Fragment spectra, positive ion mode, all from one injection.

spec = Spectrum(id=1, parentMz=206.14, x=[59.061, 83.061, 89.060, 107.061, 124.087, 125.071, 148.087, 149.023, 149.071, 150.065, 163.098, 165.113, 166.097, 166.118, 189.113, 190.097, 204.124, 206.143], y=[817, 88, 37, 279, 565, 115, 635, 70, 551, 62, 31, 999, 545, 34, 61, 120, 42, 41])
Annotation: Low-mass fragments fit 124.087 C6H10N3+, 107.061 C6H7N2+, 83.061 C4H7N2+, 59.061 C2H7N2+. RT 21.4 min.

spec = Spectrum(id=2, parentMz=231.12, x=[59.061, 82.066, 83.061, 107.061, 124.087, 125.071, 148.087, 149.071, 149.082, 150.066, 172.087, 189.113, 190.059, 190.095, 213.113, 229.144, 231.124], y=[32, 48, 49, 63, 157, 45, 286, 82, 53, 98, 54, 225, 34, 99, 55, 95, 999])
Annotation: Low-mass fragments fit 150.066 C7H8N3O+, 124.087 C6H10N3+, 107.061 C6H7N2+. RT 21.2 min.

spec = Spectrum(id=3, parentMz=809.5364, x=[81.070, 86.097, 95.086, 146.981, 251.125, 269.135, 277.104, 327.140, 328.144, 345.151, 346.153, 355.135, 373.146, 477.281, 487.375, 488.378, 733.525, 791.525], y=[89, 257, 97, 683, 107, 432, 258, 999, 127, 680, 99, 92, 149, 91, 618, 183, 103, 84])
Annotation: Low-mass fragments fit 95.086 C7H11+, 86.097 C5H12N+, 81.070 C6H9+. Possible markers: 86.097 (leucine or isoleucine immonium). RT 21.2 min.

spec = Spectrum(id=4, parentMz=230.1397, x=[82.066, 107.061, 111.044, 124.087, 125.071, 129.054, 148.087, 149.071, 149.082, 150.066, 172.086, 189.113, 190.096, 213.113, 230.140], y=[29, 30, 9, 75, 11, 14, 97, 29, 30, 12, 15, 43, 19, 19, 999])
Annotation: Low-mass fragments fit 124.087 C6H10N3+, 111.044 C6H7O2+, 107.061 C6H7N2+, 82.066 C5H8N+. RT 21.3 min.

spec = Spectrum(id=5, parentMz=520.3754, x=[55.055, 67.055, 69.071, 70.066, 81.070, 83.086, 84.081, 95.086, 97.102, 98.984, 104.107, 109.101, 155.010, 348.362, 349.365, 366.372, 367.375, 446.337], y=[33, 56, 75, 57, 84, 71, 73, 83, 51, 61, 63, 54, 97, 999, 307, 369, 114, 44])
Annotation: Low-mass fragments fit 109.101 C8H13+, 104.107 C5H14NO+, 97.102 C7H13+, 95.086 C7H11+, 84.081 C5H10N+, 83.086 C6H11+, 81.070 C6H9+, 70.066 C4H8N+, 69.071 C5H9+, 67.055 C5H7+. RT 21.3 min.

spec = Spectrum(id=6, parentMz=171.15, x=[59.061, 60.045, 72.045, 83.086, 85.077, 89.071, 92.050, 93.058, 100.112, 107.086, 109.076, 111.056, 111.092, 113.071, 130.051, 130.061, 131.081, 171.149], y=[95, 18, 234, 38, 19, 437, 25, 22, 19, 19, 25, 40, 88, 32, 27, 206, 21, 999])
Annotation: Low-mass fragments fit 113.071 C5H9N2O+, 111.092 C6H11N2+, 89.071 C3H9N2O+, 83.086 C6H11+, 72.045 C3H6NO+, 59.061 C2H7N2+. RT 21.3 min.

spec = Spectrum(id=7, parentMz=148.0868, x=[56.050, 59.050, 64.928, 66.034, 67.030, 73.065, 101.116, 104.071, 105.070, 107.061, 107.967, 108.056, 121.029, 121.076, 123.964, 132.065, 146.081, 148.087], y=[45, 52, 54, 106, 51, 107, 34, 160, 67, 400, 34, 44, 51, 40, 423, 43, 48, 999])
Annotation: Low-mass fragments fit 121.076 C7H9N2+, 108.056 C5H6N3+, 107.061 C6H7N2+, 105.070 C8H9+, 73.065 C4H9O+, 67.030 C3H3N2+, 66.034 C4H4N+, 56.050 C3H6N+. RT 21.4 min.

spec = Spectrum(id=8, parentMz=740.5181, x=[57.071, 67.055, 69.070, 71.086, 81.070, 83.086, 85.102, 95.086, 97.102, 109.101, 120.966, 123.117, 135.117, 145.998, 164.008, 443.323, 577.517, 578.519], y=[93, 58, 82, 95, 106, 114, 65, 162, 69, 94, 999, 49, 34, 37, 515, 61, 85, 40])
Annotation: Low-mass fragments fit 109.101 C8H13+, 97.102 C7H13+, 95.086 C7H11+, 85.102 C6H13+, 83.086 C6H11+, 81.070 C6H9+, 71.086 C5H11+, 69.070 C5H9+, 67.055 C5H7+, 57.071 C4H9+. RT 21.2 min.

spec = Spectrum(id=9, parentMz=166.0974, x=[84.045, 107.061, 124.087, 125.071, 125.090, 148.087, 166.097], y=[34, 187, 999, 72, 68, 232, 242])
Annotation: Low-mass fragments fit 125.071 C6H9N2O+, 124.087 C6H10N3+, 107.061 C6H7N2+. RT 21.3 min.

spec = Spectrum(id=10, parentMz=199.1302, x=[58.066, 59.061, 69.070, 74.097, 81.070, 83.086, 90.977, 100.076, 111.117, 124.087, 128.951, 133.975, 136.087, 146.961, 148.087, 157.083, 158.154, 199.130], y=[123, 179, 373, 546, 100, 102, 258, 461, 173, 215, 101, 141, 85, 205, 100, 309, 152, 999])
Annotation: Low-mass fragments fit 124.087 C6H10N3+. RT 21.4 min.

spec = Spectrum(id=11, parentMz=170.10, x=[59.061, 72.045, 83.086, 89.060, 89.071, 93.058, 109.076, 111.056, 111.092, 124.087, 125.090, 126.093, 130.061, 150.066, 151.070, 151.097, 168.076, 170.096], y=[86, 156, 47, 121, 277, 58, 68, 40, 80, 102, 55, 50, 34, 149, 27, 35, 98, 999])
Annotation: Low-mass fragments fit 89.071 C3H9N2O+, 83.086 C6H11+, 59.061 C2H7N2+. RT 21.3 min.

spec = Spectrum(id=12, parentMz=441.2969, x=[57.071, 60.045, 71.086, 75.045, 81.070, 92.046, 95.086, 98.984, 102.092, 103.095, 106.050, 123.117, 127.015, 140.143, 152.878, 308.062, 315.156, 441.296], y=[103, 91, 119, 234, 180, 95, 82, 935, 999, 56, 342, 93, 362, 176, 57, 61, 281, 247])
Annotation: Low-mass fragments fit 140.143 C9H18N+, 123.117 C9H15+, 106.050 C3H8NO3+, 102.092 C5H12NO+, 95.086 C7H11+, 81.070 C6H9+, 75.045 C3H7O2+, 71.086 C5H11+, 60.045 C2H6NO+. RT 21.3 min.

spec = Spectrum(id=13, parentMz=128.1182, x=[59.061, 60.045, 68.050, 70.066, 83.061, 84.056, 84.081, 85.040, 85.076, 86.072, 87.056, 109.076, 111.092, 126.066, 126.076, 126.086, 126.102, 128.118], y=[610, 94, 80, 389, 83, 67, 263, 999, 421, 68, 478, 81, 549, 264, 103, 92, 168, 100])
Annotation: Low-mass fragments fit 111.092 C6H11N2+, 86.072 C3H8N3+, 85.076 C4H9N2+, 84.081 C5H10N+, 84.056 C3H6N3+, 83.061 C4H7N2+, 70.066 C4H8N+, 68.050 C4H6N+, 59.061 C2H7N2+. Possible markers: 84.081 (lysine or pipecolate immonium), 70.066 (proline immonium). RT 21.2 min.

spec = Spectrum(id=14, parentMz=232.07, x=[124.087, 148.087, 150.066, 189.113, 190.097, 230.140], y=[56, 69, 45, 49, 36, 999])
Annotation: Low-mass fragments fit 148.087 C8H10N3+, 124.087 C6H10N3+. RT 21.2 min.

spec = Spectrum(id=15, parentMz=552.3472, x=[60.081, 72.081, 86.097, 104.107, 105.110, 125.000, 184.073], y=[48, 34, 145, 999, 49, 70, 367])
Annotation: Low-mass fragments fit 104.107 C5H14NO+, 86.097 C5H12N+. Possible markers: 104.107 (choline). RT 21.4 min.

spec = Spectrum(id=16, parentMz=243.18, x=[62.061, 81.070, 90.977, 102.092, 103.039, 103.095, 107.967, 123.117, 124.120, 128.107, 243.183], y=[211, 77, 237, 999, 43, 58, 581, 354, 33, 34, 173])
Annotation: Low-mass fragments fit 102.092 C5H12NO+, 81.070 C6H9+, 62.061 C2H8NO+. RT 21.2 min.

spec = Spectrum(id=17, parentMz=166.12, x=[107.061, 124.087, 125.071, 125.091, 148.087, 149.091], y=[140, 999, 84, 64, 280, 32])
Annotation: Low-mass fragments fit 124.087 C6H10N3+, 107.061 C6H7N2+. RT 21.4 min.

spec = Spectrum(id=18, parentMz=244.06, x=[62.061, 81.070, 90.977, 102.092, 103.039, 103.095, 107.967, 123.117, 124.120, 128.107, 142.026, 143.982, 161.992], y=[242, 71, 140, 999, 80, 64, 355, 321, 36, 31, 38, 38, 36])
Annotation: Low-mass fragments fit 103.039 C4H7O3+, 102.092 C5H12NO+, 81.070 C6H9+, 62.061 C2H8NO+. RT 21.3 min.

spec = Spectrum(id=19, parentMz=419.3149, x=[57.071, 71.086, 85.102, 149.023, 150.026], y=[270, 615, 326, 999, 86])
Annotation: Low-mass fragments fit 85.102 C6H13+, 71.086 C5H11+, 57.071 C4H9+. RT 21.4 min.

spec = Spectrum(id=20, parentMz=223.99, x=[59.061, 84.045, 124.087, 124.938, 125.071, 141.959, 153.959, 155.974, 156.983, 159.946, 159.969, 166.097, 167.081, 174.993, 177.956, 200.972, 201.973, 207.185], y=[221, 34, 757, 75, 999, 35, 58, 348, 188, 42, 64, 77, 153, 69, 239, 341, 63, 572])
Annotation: Likely inorganic or metal-containing ion. RT 21.4 min.

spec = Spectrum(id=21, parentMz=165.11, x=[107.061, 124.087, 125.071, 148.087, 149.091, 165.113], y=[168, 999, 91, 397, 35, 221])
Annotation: Unassigned. RT 21.3 min.

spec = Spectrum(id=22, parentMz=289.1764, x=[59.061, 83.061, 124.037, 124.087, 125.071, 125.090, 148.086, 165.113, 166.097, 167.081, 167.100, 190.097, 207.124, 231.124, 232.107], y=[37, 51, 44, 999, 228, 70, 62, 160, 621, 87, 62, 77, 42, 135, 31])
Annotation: Low-mass fragments fit 125.071 C6H9N2O+, 124.087 C6H10N3+, 83.061 C4H7N2+. RT 21.2 min.

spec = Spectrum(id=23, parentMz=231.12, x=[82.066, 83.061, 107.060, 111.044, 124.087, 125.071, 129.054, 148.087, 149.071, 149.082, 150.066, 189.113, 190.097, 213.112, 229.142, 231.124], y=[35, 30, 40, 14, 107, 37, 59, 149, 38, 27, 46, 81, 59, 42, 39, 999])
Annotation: Low-mass fragments fit 124.087 C6H10N3+, 107.060 C6H7N2+, 83.061 C4H7N2+. RT 21.4 min.

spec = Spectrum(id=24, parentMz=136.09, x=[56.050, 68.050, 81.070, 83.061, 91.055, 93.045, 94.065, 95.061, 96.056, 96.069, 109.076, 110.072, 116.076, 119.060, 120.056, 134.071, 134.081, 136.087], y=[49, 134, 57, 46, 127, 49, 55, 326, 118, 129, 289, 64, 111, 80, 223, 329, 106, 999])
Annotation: Low-mass fragments fit 91.055 C7H7+, 81.070 C6H9+. Possible markers: 91.055 (benzyl or tropylium). RT 21.2 min.

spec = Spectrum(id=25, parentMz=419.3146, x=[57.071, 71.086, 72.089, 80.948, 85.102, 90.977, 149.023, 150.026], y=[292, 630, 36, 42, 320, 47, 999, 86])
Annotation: Low-mass fragments fit 85.102 C6H13+, 71.086 C5H11+, 57.071 C4H9+. RT 21.2 min.

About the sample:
Sample origin: Nostoc punctiforme
MS platform: Q Exactive
Preparation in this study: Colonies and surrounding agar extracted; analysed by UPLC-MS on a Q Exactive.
Run details: strain: ATCC 29133 (PCC 73102); medium: BG110 agar (no nitrogen); extract: colony and surrounding agar; genotype: wild type
Study: Nostoc punctiforme ATCC 29133
Accession: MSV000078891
